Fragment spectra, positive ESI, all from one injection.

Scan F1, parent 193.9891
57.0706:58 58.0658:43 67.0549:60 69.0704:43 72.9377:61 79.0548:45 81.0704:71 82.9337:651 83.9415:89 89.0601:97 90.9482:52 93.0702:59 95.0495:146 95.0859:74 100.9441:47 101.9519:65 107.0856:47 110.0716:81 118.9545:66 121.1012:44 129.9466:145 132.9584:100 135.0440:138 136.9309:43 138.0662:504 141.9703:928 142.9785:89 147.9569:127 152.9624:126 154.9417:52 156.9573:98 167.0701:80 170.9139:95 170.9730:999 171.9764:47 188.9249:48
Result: No annotation. Retention time: 91 s.

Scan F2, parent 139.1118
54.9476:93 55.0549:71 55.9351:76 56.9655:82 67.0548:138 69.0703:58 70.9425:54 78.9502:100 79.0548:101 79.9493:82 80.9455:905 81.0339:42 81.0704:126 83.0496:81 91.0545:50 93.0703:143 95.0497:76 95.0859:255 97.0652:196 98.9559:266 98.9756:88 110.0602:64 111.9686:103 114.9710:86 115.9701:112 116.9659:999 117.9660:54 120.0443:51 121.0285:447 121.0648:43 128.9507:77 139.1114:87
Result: Likely formula C9H14O ([M+H]+, ion C9H15O+). Some main peaks are unassigned, so the spectrum may be mixed. Retention time: 92 s.

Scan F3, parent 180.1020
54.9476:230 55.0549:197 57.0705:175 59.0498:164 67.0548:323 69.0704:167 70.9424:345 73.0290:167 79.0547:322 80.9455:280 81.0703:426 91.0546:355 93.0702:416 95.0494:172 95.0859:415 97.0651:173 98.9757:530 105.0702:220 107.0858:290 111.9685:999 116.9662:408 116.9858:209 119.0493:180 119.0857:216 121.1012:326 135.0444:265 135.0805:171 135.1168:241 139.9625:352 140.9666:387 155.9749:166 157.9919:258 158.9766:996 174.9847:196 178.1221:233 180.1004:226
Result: Tentative composition C10H14NO2+. Some main peaks are unassigned, so the spectrum may be mixed. Retention time: 96 s.

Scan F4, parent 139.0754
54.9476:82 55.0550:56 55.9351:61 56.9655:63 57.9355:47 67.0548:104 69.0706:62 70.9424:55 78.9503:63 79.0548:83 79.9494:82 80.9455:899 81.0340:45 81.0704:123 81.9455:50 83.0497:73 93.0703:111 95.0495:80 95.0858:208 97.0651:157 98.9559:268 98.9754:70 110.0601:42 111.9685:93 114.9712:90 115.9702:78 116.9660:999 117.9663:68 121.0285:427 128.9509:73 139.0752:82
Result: Likely formula C8H10O2 ([M+H]+, ion C8H11O2+). Some main peaks are unassigned, so the spectrum may be mixed. Retention time: 99 s.

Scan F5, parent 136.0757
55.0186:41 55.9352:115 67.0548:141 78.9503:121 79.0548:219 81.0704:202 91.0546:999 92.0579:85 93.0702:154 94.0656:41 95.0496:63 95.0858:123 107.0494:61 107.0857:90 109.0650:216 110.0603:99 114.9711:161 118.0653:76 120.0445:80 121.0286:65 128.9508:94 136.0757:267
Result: Composition C8H10NO+; not identified further. This scan alone may not settle the call. Retention time: 99 s.
Assigned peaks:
136.0757 C8H10NO+ (precursor)
120.0445 C7H6NO+ (loss of CH4)
118.0653 C8H8N+ (loss of H2O)
110.0603 C6H8NO+ (loss of C2H2)
109.0650 C7H9O+ (loss of HCN)
107.0494 C7H7O+ (loss of CH3N)
95.0496 C6H7O+ (loss of C2H3N)
94.0656 C6H8N+ (loss of C2H2O)
93.0702 C7H9+ (loss of HNCO)
91.0546 C7H7+ (loss of CH3NO)
81.0704 C6H9+ (loss of C2HNO)
79.0548 C6H7+ (loss of C2H3NO)
67.0548 C5H7+ (loss of C3H3NO)
55.0186 C3H3O+ (loss of C5H7N)

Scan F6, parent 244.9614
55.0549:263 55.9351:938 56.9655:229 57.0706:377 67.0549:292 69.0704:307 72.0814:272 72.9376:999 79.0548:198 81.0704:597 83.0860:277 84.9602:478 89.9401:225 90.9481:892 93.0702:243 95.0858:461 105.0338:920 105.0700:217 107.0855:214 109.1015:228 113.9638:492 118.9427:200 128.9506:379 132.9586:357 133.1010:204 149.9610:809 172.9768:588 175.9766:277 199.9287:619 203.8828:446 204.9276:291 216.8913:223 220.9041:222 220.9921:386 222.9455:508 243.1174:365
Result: Reads as inorganic or metal-containing ion. Retention time: 101 s.

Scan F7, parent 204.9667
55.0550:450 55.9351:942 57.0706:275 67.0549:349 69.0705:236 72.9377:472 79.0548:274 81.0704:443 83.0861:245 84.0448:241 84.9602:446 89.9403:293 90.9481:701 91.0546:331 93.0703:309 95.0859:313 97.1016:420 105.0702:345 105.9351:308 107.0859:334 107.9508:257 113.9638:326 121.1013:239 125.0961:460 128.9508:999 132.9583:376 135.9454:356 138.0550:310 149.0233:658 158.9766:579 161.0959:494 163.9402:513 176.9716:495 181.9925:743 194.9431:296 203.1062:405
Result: Probably not a sample metabolite as such: iron adduct ion, FeC4H7NO5+. This scan alone may not settle the call. Retention time: 101 s.

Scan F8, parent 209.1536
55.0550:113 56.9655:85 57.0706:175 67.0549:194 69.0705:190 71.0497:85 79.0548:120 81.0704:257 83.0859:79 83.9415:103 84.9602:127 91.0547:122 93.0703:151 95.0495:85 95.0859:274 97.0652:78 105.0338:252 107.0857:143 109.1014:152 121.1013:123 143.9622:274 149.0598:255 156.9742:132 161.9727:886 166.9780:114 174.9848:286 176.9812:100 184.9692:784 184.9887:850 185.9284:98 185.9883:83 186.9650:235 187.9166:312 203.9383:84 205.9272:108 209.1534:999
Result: Tentative composition C13H21O2+. The call may need more than this one scan. Some main peaks are unassigned, so the spectrum may be mixed. Retention time: 101 s.

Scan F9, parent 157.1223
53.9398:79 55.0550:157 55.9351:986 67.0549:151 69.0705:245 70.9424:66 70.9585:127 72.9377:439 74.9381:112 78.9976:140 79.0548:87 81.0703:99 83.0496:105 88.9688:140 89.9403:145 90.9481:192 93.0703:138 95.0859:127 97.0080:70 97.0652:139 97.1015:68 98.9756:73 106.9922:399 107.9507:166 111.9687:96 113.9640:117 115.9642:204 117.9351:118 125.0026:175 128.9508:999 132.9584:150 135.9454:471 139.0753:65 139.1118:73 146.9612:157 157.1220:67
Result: Tentative composition C9H17O2+. The call may need more than this one scan. Some main peaks are unassigned, so the spectrum may be mixed. Retention time: 101 s.

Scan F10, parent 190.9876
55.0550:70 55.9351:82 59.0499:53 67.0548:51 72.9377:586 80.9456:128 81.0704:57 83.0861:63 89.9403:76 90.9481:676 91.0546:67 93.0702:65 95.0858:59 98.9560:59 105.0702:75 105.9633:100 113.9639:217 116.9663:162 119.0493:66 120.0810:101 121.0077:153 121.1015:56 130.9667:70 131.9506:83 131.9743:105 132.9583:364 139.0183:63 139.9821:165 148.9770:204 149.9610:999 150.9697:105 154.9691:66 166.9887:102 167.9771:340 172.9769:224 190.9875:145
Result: Reads as inorganic or metal-containing ion. Retention time: 105 s.

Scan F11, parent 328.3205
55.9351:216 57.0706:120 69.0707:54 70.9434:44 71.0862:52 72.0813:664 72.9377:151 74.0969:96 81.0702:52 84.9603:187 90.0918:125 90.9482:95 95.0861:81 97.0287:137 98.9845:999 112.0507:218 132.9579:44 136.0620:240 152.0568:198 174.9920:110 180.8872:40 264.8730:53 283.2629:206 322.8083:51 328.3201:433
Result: Tentative composition C20H42NO2+. Some main peaks are unassigned, so the spectrum may be mixed. Retention time: 108 s.

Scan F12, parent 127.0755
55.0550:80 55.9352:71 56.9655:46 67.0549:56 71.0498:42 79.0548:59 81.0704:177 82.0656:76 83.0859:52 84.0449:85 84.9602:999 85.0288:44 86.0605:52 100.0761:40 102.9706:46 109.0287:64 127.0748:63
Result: Tentative composition C7H11O2+. The call may need more than this one scan. Some main peaks are unassigned, so the spectrum may be mixed. Retention time: 110 s.

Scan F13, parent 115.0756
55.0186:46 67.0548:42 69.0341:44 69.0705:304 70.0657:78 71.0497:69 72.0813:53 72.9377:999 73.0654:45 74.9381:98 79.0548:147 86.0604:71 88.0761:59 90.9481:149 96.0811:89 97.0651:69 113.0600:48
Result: Likely formula C6H10O2 ([M+H]+, ion C6H11O2+). Retention time: 111 s.

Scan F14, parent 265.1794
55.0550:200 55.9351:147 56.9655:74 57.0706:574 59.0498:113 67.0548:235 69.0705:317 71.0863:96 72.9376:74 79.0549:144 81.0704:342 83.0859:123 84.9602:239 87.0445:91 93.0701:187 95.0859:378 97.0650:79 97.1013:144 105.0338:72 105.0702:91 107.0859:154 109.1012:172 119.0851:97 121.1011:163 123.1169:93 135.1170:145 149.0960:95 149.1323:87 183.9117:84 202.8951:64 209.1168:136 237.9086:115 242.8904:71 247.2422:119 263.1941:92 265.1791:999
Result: Tentative composition C16H25O3+. Retention time: 113 s.
Assigned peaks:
265.1791 C16H25O3+ (precursor)
209.1168 C12H17O3+ (loss of C4H8)
149.1323 C11H17+ (loss of C5H8O3)
149.0960 C10H13O+ (loss of C6H12O2)
135.1170 C10H15+ (loss of C6H10O3)
123.1169 C9H15+ (loss of C7H10O3)
121.1011 C9H13+ (loss of C7H12O3)
119.0851 C9H11+ (loss of C7H14O3)
109.1012 C8H13+ (loss of C8H12O3)
107.0859 C8H11+ (loss of C8H14O3)
105.0702 C8H9+ (loss of C8H16O3)
105.0338 C7H5O+ (loss of C9H20O2)
97.1013 C7H13+ (loss of C9H12O3)
97.0650 C6H9O+ (loss of C10H16O2)
95.0859 C7H11+ (loss of C9H14O3)
93.0701 C7H9+ (loss of C9H16O3)
87.0445 C4H7O2+ (loss of C12H18O)
83.0859 C6H11+ (loss of C10H14O3)
81.0704 C6H9+ (loss of C10H16O3)
79.0549 C6H7+ (loss of C10H18O3)
71.0863 C5H11+ (loss of C11H14O3)
69.0705 C5H9+ (loss of C11H16O3)
67.0548 C5H7+ (loss of C11H18O3)
59.0498 C3H7O+
57.0706 C4H9+
55.0550 C4H7+

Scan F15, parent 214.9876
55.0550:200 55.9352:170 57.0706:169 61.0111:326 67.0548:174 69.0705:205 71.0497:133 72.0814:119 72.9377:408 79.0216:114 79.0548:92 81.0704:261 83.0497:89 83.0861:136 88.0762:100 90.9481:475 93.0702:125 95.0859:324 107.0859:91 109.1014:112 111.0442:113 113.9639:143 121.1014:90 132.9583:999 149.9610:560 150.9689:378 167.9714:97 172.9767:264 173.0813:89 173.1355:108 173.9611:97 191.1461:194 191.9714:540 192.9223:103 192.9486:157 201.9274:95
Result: Probably not a sample metabolite as such: iron adduct ion, FeC6H9NO4+. Retention time: 119 s.

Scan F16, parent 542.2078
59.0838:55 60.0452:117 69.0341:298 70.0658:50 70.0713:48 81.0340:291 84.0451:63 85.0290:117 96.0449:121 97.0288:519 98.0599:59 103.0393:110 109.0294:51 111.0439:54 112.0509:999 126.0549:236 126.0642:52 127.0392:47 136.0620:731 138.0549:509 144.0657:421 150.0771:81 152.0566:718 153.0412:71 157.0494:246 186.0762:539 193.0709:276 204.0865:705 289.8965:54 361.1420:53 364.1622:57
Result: Likely formula C21H35NO15 ([M+H]+, ion C21H36NO15+). Likely class: Organooxygen compounds. Retention time: 124 s.
Assigned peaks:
204.0865 C8H14NO5+
193.0709 C7H13O6+
186.0762 C8H12NO4+
157.0494 C7H9O4+
150.0771 C5H12NO4+
144.0657 C6H10NO3+
138.0549 C7H8NO2+
127.0392 C6H7O3+
126.0549 C6H8NO2+
111.0439 C6H7O2+
109.0294 C6H5O2+
103.0393 C4H7O3+
98.0599 C5H8NO+
97.0288 C5H5O2+
96.0449 C5H6NO+
85.0290 C4H5O2+
84.0451 C4H6NO+
81.0340 C5H5O+
70.0658 C4H8N+
69.0341 C4H5O+
60.0452 C2H6NO+

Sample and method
Mass spectrometer: Q Exactive
Study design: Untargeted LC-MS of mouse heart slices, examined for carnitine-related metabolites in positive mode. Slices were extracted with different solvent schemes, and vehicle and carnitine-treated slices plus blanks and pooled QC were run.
Run type: blank
Method: C8 column, positive mode, Q Exactive
Dataset: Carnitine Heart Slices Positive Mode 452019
